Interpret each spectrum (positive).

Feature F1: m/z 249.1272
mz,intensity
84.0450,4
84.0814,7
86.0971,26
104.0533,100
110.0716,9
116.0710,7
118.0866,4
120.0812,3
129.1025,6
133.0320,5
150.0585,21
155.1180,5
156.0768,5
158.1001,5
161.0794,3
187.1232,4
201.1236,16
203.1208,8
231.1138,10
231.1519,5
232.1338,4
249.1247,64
Losses from the precursor: CH4S to 201.1236. Tentative formulas, best first: C10H21N2O3S+ (score 0.81, explains 76%). If right, neutral C10H20N2O3S, [M+H]+. If C10H21N2O3S+: assigned ions: 203.1208 C9H19N2OS+, 201.1236 C9H17N2O3+, 158.1001 C8H16NS+, 155.1180 C8H15N2O+, 150.0585 C5H12NO2S+, 133.0320 C5H9O2S+, 129.1025 C6H13N2O+, 118.0866 C5H12NO2+, 116.0710 C5H10NO2+, 104.0533 C4H10NS+, 86.0971 C5H12N+, 84.0814 C5H10N+, 84.0450 C4H6NO+. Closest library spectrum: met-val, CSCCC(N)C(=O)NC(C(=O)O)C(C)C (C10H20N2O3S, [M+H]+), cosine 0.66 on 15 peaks; too weak to name it. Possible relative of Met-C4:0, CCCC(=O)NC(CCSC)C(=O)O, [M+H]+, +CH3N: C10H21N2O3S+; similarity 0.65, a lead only. Observed at 109 s.

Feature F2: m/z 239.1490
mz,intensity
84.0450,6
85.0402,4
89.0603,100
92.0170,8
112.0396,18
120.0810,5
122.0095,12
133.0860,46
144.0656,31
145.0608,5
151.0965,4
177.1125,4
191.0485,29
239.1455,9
Tentatively pentaethylene glycol, OCCOCCOCCOCCOCCO (C10H22O6, [M+H]+). Likely class: Organooxygen compounds. Confidence 0.51. Observed at 113 s.
Possible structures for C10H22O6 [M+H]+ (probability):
  pentaethylene glycol, OCCOCCOCCOCCOCCO: 51%
  not listed: 49%
Assigned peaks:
  89.0603 C4H9O2+ loss of C6H14O4

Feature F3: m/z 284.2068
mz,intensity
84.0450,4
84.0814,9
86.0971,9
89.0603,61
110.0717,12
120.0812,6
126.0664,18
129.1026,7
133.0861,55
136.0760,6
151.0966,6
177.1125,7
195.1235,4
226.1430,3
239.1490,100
C12H30NO6+; most likely C12H26O6 as [M+NH4]+. No structure assigned. Likely class: Organooxygen compounds. Confidence 0.84. Observed at 114 s.
Assigned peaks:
  239.1490 C10H23O6+ loss of C2H7N
  151.0966 C6H15O4+ loss of C6H15NO2
  89.0603 C4H9O2+ loss of C8H21NO4

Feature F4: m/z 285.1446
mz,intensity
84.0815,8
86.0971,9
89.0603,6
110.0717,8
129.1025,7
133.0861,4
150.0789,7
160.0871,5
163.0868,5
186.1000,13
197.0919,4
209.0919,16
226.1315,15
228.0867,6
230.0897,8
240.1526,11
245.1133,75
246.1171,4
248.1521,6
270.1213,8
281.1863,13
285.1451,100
Best ion formula, uncertain: C13H21N2O5+. This scan alone may not settle the call. Confidence 0.73. Observed at 114 s.
Possible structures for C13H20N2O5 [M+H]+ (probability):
  Palythene, CC=CNC1=C(OC)C(=NCC(=O)O)CC(O)(CO)C1: 12%
  not listed: 88%
Assigned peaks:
  285.1451 C13H21N2O5+ precursor
  270.1213 C12H18N2O5+•
  245.1133 C10H17N2O5+ loss of C3H4
  230.0897 C9H14N2O5+•
  228.0867 C10H14NO5+ loss of C3H7N
  226.1315 C11H18N2O3+•
  209.0919 C10H13N2O3+ loss of C3H8O2
  197.0919 C9H13N2O3+ loss of C4H8O2
  163.0868 C9H11N2O+ loss of C4H10O4
  129.1025 C6H13N2O+ loss of C7H8O4
  89.0603 C4H9O2+ loss of C9H12N2O3
  86.0971 C5H12N+ loss of C8H9NO5
  84.0815 C5H10N+

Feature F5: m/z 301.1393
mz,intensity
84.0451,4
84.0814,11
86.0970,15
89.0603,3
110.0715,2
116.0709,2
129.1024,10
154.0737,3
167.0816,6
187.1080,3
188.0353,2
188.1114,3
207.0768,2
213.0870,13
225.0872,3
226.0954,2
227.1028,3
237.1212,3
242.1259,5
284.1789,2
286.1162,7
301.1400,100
Best ion formula, uncertain: C13H21N2O6+. Confidence 0.61. Observed at 115 s.
Assigned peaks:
  301.1400 C13H21N2O6+ precursor
  286.1162 C12H18N2O6+•
  242.1259 C11H18N2O4+•
  227.1028 C10H15N2O4+ loss of C3H6O2
  226.0954 C10H14N2O4+•
  225.0872 C10H13N2O4+ loss of C3H8O2
  213.0870 C9H13N2O4+ loss of C4H8O2
  207.0768 C10H11N2O3+ loss of C3H10O3
  188.0353 C10H6NO3+ loss of C3H15NO3
  187.1080 C8H15N2O3+ loss of C5H6O3
  167.0816 C8H11N2O2+ loss of C5H10O4
  154.0737 C7H10N2O2+•
  129.1024 C6H13N2O+ loss of C7H8O5
  116.0709 C5H10NO2+ loss of C8H11NO4
  89.0603 C4H9O2+
  86.0970 C5H12N+
  84.0814 C5H10N+
  84.0451 C4H6NO+

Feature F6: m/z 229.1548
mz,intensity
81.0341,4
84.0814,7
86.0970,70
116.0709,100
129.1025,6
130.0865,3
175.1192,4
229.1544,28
Tentatively H-Ile-Pro-OH, CCC(C)C(N)C(=O)N1CCCC1C(=O)O or a related isomer (C11H20N2O3, [M+H]+). Likely class: Carboxylic acids and derivatives. Confidence 0.51. Observed at 117 s.
Possible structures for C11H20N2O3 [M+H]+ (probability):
  H-Ile-Pro-OH, CCC(C)C(N)C(=O)N1CCCC1C(=O)O: 18%
  Leucylproline, CC(C)CC(N)C(=O)N1CCCC1C(=O)O: 14%
  not listed: 68%
Assigned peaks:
  229.1544 C11H21N2O3+ precursor
  129.1025 C6H13N2O+ loss of C5H8O2
  116.0709 C5H10NO2+ loss of C6H11NO
  86.0970 C5H12N+ loss of C6H9NO3
  84.0814 C5H10N+ loss of C6H11NO3
  81.0341 C5H5O+ loss of C6H16N2O2

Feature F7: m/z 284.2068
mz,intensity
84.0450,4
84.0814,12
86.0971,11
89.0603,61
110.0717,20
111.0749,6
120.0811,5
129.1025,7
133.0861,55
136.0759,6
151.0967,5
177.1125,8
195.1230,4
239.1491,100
C12H30NO6+; most likely C12H26O6 as [M+NH4]+. No structure assigned. Likely class: Organooxygen compounds. Confidence 0.85. Observed at 120 s.
Assigned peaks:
  239.1491 C10H23O6+ loss of C2H7N
  151.0967 C6H15O4+ loss of C6H15NO2
  89.0603 C4H9O2+ loss of C8H21NO4

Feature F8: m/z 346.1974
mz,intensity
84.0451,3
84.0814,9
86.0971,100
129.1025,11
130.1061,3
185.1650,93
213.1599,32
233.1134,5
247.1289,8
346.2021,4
C15H28N3O6+; most likely C15H27N3O6 as [M+H]+. No structure assigned. Likely class: Polypeptides. Confidence 0.99. Observed at 120 s.
Possible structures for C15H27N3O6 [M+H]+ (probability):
  Leu-Val-Asp, CC(C)CC(N)C(=O)NC(C(=O)NC(CC(=O)O)C(=O)O)C(C)C: 30%
  Ile-Val-Asp, CCC(C)C(N)C(=O)NC(C(=O)NC(CC(=O)O)C(=O)O)C(C)C: 10%
  not listed: 60%
Assigned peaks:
  247.1289 C10H19N2O5+ loss of C5H9NO
  233.1134 C9H17N2O5+ loss of C6H11NO
  213.1599 C11H21N2O2+ loss of C4H7NO4
  185.1650 C10H21N2O+ loss of C5H7NO5
  129.1025 C6H13N2O+
  86.0971 C5H12N+
  84.0814 C5H10N+

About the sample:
Source given for the study: environmental samples
Instrument: Q Exactive
Run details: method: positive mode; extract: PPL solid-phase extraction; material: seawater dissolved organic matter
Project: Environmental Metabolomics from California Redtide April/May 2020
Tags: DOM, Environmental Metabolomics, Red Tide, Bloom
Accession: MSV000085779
